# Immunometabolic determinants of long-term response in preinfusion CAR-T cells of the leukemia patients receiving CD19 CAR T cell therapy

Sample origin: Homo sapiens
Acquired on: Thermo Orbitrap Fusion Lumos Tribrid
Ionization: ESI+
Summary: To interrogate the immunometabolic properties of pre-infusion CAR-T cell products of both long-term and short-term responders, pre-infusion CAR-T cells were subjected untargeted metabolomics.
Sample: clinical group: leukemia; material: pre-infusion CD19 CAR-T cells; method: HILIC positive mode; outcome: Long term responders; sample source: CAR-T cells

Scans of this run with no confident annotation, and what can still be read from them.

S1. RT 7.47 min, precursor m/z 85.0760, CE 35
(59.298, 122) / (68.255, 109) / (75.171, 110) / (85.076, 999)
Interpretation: Ion formula C4H9N2+; adduct and structure open. Possibly formed in the source.

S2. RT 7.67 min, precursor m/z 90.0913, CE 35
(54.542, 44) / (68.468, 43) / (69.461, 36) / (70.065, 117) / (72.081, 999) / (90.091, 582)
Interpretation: Tentatively Dimethylethanolamine, CN(C)CCO or a related isomer (C4H11NO, [M+H]+). Likely class: Organonitrogen compounds. Estimated probability 0.52.
Peaks:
72.081 = C4H10N+ (loss of H2O)
90.091 = C4H12NO+ (precursor)
Chance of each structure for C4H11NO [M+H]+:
Dimethylethanolamine, CN(C)CCO, p=0.45
something else, p=0.55

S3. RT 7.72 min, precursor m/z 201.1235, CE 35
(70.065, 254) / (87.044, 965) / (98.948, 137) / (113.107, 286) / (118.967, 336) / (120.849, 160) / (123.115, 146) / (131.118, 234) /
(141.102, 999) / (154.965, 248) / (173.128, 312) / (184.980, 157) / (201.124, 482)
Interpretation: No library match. Formula: undetermined. Mass differences fit CO to 173.128, C2H4O2 to 141.102. By mass alone: 173.128 C8H17N2O2+, 141.102 C7H13N2O+, 131.118 C6H15N2O+, 113.107 C6H13N2+, 87.044 C4H7O2+, 70.065 C4H8N+.
